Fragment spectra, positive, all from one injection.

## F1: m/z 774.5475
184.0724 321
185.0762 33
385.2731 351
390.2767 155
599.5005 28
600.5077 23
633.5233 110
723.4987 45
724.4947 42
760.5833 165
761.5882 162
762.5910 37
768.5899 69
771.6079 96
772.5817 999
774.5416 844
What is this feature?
Best ion formula, uncertain: C45H77NO7P+. Retention 6.8 min.

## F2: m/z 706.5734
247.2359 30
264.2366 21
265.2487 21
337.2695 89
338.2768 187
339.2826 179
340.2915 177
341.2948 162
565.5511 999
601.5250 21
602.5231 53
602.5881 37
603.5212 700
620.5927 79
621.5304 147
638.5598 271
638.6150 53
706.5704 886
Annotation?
Best ion formula, uncertain: C39H81NO7P+. Retention 7.8 min.

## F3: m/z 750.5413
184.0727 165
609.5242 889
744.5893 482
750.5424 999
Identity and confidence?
Best ion formula, uncertain: C43H77NO7P+. Retention 6.7 min.

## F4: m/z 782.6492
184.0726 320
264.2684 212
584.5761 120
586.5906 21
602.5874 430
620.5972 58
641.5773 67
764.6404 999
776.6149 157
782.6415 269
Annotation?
Losses from the precursor: H2O to 764.6404, C6H12O6 to 602.5874. Retention 7.5 min.

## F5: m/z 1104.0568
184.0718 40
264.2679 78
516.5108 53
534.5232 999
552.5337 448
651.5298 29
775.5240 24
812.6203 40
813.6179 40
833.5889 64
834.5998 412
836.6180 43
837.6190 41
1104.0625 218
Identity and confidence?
Fragment formulas: 516.5108 C35H66NO+, 264.2679 C18H34N+. Best ion formula, uncertain: C70H139N2O6+. Much of the strong signal is not assigned to this ion. Retention 7.2 min.

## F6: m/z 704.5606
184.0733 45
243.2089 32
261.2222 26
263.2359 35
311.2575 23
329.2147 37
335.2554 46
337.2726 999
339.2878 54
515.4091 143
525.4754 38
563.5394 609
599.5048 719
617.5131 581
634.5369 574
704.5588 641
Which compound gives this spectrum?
Ranked ion formulas (unconfirmed): C39H79NO7P+ (94% of fragment height). Top candidate: [M+H]+ of C39H78NO7P. Losses from the precursor: C2H8NO4P to 563.5394. Retention 7.3 min.

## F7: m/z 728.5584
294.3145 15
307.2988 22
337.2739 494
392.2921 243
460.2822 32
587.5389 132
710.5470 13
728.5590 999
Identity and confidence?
Tentatively the lipid PE O-36:3 (C41H78NO7P, [M+H]+). Retention 7.4 min.

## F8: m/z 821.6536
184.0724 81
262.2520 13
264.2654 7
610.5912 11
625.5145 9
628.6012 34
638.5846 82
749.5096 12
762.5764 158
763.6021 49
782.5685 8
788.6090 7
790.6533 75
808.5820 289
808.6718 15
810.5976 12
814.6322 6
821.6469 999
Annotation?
Best ion formula, uncertain: C46H91N2NaO6P+. This scan alone may not settle the call. Retention 7.6 min.

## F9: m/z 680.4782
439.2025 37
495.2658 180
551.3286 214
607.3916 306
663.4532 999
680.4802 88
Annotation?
Assigned ions: 663.4532 C42H64O4P+, 607.3916 C38H56O4P+. [M+NH4]+ of C42H63O4P, probably Tris(2,4-di-tert-butylphenyl)phosphate, CC(C)(C)c1ccc(OP(=O)(Oc2ccc(C(C)(C)C)cc2C(C)(C)C)Oc2ccc(C(C)(C)C)cc2C(C)(C)C)c(C(C)(C)C)c1. Retention 7.7 min.
Possible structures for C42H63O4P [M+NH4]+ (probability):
Tris(2,4-di-tert-butylphenyl)phosphate, CC(C)(C)c1ccc(OP(=O)(Oc2ccc(C(C)(C)C)cc2C(C)(C)C)Oc2ccc(C(C)(C)C)cc2C(C)(C)C)c(C(C)(C)C)c1 (0.73)
tris(3,5-ditert-butylphenyl) phosphate, CC(C)(C)c1cc(OP(=O)(Oc2cc(C(C)(C)C)cc(C(C)(C)C)c2)Oc2cc(C(C)(C)C)cc(C(C)(C)C)c2)cc(C(C)(C)C)c1 (0.04)
other (0.23)

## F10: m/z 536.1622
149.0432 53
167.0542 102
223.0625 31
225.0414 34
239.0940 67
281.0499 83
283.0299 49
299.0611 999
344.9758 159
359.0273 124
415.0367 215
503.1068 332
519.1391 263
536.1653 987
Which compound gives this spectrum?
Likely siloxane background ion. Retention 7.0 min.

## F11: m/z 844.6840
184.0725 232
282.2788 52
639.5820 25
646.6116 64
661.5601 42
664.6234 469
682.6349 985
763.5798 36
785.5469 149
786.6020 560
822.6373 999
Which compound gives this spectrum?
Composition C48H94NO10+; not identified further. Retention 7.6 min.

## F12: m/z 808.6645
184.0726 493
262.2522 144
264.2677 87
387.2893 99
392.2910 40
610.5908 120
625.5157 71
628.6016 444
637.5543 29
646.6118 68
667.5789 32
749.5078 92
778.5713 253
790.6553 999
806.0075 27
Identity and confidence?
Losses from the precursor: H2O to 790.6553, C6H12O6 to 628.6016. Retention 7.6 min.

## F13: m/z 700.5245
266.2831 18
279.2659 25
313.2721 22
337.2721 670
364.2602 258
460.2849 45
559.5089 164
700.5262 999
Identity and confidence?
Tentatively the lipid PE O-34:3 (C39H74NO7P, [M+H]+). Retention 6.8 min.

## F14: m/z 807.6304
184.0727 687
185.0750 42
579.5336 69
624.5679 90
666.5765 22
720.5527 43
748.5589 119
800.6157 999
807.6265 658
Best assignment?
Best ion formula, uncertain: C45H89N2NaO6P+. This scan alone may not settle the call. Retention 7.3 min.

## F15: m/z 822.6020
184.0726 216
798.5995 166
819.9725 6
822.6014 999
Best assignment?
C47H85NO8P+; most likely C47H84NO8P as [M+H]+. No structure assigned. Retention 6.7 min.

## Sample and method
Source: Mus musculus
Sample metadata: treatment: maternal control diet plus BPA; material: plasma; time: 10 months
Data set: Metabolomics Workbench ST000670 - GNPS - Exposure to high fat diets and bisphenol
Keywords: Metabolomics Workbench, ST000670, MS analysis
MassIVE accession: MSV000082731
